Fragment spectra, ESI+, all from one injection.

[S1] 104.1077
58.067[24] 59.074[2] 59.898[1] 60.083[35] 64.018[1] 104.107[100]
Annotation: Best ion formula, uncertain: C5H14NO+. May be an in-source fragment. Eluted at 0.4 min.

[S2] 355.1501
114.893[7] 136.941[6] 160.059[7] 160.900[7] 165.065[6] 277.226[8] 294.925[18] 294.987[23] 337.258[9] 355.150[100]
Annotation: Unknown. Eluted at 0.5 min.

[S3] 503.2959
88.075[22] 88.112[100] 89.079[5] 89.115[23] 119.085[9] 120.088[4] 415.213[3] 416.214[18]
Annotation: Low-mass fragments fit 119.085 C9H11+, 88.112 C5H14N+, 88.075 C4H10NO+. Candidate ion formulas, none certain: C24H43N2O9+, score 0.13. Eluted at 0.6 min.

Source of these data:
Preparation in this study: Serum lipid extraction.
Study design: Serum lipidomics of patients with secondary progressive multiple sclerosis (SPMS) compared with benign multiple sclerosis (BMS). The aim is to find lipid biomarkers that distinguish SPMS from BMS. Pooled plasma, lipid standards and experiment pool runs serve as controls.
Sample metadata: run type: pooled QC; method: LC-QTOF positive mode
Data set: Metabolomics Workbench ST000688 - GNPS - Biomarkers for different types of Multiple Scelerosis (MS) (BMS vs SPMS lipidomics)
Keywords: Metabolomics Workbench, ST000688, MS analysis
MassIVE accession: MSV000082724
